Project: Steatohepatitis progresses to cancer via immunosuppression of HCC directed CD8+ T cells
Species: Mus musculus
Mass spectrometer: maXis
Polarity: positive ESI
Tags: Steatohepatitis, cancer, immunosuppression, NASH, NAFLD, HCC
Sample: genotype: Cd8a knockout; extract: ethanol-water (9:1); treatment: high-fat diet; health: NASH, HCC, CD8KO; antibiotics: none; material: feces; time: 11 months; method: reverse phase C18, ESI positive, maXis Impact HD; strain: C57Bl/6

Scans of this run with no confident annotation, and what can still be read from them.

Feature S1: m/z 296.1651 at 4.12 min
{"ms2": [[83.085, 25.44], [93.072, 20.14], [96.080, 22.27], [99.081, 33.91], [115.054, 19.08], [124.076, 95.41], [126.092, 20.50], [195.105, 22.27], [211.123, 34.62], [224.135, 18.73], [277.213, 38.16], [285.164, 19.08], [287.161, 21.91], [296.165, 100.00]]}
Ion formula probably C19H22NO2+.

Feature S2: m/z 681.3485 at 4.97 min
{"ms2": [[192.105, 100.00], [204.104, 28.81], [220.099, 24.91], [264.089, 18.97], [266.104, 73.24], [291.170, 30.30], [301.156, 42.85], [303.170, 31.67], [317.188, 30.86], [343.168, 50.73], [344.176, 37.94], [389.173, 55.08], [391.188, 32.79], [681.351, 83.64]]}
Assigned ions: 264.089 C13H14NO5+, 220.099 C12H14NO3+, 204.104 C12H14NO2+, 192.105 C11H14NO2+. Ion formula probably C36H49N4O9+. (p = 0.57)

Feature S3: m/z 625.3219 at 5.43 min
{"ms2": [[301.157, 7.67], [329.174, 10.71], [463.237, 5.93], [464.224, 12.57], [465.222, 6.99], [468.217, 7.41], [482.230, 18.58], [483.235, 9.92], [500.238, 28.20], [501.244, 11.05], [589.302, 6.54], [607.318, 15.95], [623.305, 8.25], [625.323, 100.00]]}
Mass differences fit H2O to 607.318, 2 H2O to 589.302. Ion formula probably C33H45N4O8+. (p = 0.59)

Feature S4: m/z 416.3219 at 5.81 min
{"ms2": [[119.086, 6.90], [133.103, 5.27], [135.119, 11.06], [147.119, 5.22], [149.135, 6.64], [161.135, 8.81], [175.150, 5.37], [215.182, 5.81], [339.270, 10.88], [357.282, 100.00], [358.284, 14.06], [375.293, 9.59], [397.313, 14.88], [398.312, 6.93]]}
Ion formula probably C26H42NO3+. This scan alone may not settle the call. (p = 0.82)

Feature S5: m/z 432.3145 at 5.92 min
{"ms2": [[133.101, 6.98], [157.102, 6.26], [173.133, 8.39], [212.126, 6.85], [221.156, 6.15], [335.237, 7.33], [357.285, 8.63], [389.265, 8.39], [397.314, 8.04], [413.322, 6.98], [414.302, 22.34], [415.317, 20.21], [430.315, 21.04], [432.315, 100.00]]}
Mass differences fit C2H5NO2 to 357.285. Ion formula probably C26H42NO4+. This scan alone may not settle the call.

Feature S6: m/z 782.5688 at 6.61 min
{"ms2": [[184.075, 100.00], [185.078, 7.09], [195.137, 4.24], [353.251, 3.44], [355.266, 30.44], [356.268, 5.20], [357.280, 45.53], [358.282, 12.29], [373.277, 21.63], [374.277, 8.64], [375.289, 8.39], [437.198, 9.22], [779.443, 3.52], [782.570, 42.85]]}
Assigned ions: 375.289 C24H39O3+, 373.277 C24H37O3+, 357.280 C24H37O2+. Likely the lipid PC 36:4 (C44H80NO8P, [M+H]+). (p = 0.75)

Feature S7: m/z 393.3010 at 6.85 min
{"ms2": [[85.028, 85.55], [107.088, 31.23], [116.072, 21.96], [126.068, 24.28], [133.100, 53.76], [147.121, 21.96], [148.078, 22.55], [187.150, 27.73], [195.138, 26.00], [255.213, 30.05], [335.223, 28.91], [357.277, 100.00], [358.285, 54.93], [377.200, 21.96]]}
Ion formula probably C24H41O4+.

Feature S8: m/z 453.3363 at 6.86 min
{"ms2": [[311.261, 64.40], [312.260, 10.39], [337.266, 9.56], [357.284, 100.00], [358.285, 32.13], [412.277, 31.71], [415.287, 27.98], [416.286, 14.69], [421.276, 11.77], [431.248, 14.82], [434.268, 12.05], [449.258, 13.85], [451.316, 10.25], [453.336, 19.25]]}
Ion formula probably C30H45O3+.

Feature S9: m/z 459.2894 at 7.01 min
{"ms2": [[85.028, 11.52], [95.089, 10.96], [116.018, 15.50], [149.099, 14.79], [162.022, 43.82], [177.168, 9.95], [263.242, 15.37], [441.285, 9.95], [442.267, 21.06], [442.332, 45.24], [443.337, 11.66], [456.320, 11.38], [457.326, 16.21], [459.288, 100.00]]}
Ion formula probably C22H45NaO6P+. Another ion of the same compound would help confirm this.

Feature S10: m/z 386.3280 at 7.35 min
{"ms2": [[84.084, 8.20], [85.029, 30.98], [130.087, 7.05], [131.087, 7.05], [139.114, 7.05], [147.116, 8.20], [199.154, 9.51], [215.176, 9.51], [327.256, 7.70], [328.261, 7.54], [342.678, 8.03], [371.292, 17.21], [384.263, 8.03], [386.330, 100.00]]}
Mass differences fit C3H9N to 327.256. Ion formula probably C22H44NO4+. This scan alone may not settle the call.

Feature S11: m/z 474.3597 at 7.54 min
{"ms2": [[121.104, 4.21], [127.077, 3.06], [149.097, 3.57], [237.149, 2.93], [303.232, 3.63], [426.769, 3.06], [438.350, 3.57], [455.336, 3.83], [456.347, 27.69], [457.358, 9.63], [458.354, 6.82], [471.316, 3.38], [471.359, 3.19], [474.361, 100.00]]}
Ion formula probably C29H48NO4+. (p = 0.80)

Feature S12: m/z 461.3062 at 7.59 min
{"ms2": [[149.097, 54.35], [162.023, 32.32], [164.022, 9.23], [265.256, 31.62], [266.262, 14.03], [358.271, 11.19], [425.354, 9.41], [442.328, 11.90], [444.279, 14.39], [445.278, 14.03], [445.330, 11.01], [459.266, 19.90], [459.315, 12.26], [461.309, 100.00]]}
Ion formula probably C29H42NaO3+. Another ion of the same compound would help confirm this.

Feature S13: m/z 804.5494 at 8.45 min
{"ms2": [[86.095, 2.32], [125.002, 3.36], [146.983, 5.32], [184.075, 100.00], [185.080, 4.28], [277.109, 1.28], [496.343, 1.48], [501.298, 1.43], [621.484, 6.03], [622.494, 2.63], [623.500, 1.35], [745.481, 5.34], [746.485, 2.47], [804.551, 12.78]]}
Likely the lipid PC 38:7 (C46H78NO8P, [M+H]+). This scan alone may not settle the call. (p = 0.85)

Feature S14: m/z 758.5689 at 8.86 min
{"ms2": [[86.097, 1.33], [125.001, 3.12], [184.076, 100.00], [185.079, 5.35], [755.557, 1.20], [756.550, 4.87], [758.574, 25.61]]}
Tentatively the lipid PC 34:2 (C42H80NO8P, [M+H]+). (p = 0.54)

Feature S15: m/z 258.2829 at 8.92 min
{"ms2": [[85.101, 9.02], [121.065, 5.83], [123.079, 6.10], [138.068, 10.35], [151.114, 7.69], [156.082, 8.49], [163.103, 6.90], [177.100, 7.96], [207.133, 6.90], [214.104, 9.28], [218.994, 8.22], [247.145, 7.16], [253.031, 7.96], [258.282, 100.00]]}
Ion formula probably C16H36NO+. This scan alone may not settle the call.

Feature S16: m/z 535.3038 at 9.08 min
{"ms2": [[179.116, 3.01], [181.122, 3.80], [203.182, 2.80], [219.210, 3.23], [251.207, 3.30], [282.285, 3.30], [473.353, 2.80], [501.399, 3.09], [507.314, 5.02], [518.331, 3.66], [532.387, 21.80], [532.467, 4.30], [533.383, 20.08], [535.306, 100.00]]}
Mass differences fit CO to 507.314. Ion formula probably C24H49NaO9P+. This scan alone may not settle the call.

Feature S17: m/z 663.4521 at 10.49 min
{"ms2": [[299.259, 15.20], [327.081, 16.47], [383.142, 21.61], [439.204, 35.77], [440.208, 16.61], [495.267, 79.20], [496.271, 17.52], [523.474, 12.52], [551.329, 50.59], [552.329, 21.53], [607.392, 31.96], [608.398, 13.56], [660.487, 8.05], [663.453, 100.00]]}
Mass differences fit C4H8 to 607.392. Likely Tris(2,4-di-tert-butylphenyl)phosphate, CC(C)(C)c1ccc(OP(=O)(Oc2ccc(C(C)(C)C)cc2C(C)(C)C)Oc2ccc(C(C)(C)C)cc2C(C)(C)C)c(C(C)(C)C)c1 (C42H63O4P, [M+H]+). Likely class: Organic phosphoric acids and derivatives. (p = 0.81).
Ranked candidates for C42H63O4P [M+H]+: 81% Tris(2,4-di-tert-butylphenyl)phosphate, CC(C)(C)c1ccc(OP(=O)(Oc2ccc(C(C)(C)C)cc2C(C)(C)C)Oc2ccc(C(C)(C)C)cc2C(C)(C)C)c(C(C)(C)C)c1; 19% not listed

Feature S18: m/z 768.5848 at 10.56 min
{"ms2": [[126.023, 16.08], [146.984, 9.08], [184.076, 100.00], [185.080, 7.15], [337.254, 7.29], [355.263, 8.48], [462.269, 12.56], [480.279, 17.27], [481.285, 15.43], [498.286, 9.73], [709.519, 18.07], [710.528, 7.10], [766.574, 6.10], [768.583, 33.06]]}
Mass differences fit C3H9N to 709.519. Fragments: 709.519 C41H74O7P+, 462.269 C22H41NO7P+. C44H83NO7P+; most likely C44H82NO7P as [M+H]+. No structure assigned. Likely class: Glycerophospholipids. (p = 0.75)

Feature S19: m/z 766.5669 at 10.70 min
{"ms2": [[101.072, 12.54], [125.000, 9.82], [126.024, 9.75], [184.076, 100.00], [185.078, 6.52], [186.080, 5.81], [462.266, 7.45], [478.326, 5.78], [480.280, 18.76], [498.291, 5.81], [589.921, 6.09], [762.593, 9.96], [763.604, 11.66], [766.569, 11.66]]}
Ion formula probably C44H81NO7P+. Likely class: Glycerophospholipids. (p = 0.83)

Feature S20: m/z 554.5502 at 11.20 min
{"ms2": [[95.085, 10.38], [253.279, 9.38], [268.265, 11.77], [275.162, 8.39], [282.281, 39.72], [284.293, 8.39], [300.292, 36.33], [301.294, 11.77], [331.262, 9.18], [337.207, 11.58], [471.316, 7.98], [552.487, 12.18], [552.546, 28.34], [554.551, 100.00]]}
Ion formula probably C35H72NO3+. This scan alone may not settle the call.

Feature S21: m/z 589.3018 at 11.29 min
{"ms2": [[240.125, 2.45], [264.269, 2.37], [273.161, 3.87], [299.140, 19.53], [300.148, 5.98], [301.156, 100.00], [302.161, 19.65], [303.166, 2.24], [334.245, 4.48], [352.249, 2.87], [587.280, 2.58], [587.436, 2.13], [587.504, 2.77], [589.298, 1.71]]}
C33H41N4O6+; most likely C33H40N4O6 as [M+H]+. No structure assigned. (p = 0.76).
Ranked candidates for C33H40N4O6 [M+H]+: 25% CCC1=C(C)C(=Cc2[nH]c(Cc3[nH]c(C=C4NC(=O)C(CC)=C4C)c(C)c3CCC(=O)O)c(CCC(=O)O)c2C)NC1=O; 20% CCC1=C(C)C(=Cc2[nH]c(Cc3[nH]c(C=C4NC(=O)C(C)=C4CC)c(C)c3CCC(=O)O)c(CCC(=O)O)c2C)NC1=O; 6% CCC1=C(C)C(=O)N=C1Cc1[nH]c(Cc2[nH]c(CC3=NC(=O)C(C)=C3CC)c(C)c2CCC(=O)O)c(CCC(=O)O)c1C; 4% CCC1=C(C)C(=O)NC1=Cc1[nH]c(Cc2[nH]c(CC3=NC(=O)C(C)=C3CC)c(CCC(=O)O)c2C)c(C)c1CCC(=O)O; 45% not listed

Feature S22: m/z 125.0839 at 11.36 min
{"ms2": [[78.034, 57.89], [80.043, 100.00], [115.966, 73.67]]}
Ion formula probably C5H9N4+. This scan alone may not settle the call.

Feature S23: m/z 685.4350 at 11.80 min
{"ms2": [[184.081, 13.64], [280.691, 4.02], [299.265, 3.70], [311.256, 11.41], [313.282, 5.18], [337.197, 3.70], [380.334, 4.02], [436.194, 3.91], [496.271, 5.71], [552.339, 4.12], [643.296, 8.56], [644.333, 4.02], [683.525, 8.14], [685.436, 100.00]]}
The ion is C42H63NaO4P+. Another ion of the same compound would help confirm this.

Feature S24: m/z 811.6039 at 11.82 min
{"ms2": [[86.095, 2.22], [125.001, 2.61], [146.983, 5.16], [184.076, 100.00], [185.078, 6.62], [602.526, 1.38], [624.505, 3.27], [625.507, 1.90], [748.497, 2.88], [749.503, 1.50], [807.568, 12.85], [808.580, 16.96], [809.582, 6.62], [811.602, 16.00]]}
Tentatively the lipid PC 38:4 (C46H84NO8P, [M+H]+). What was isolated is the M+1 isotope of that ion. (p = 0.61)

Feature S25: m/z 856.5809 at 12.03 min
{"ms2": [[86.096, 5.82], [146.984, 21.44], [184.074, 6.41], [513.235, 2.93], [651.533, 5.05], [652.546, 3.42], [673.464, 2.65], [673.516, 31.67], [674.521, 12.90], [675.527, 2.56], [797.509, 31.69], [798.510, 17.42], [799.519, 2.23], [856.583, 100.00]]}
Mass differences fit C3H9N to 797.509. Tentatively the lipid PC 40:6 (C48H84NO8P, [M+Na]+). (p = 0.55)

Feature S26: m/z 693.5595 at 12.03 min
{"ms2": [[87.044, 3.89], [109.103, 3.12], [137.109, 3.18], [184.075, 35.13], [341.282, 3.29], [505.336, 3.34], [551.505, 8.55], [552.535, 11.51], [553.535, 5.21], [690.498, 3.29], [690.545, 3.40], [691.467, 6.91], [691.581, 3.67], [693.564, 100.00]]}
Ion formula probably C37H78N2O7P+. This scan alone may not settle the call. (p = 0.84)

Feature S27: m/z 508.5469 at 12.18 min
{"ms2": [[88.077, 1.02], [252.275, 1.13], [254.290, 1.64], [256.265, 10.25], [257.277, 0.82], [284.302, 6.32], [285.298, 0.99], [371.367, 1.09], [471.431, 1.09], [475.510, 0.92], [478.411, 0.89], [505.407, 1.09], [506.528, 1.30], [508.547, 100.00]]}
C34H70NO+; most likely C34H69NO as [M+H]+. No structure assigned.

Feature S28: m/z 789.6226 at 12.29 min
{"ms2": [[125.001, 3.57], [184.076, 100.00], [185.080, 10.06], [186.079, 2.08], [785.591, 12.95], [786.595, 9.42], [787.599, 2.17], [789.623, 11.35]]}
Likely the lipid PC 36:1 (C44H86NO8P, [M+H]+). What was isolated is the M+1 isotope of that ion. (p = 0.80)

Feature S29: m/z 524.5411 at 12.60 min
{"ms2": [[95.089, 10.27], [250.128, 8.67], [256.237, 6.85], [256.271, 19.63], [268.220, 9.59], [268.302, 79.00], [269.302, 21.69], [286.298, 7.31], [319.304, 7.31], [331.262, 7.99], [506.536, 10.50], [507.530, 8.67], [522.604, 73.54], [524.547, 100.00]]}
Mass differences fit H2O to 506.536. Fragment formulas: 506.536 C34H68NO+, 268.302 C18H38N+. Ion formula probably C34H70NO2+.
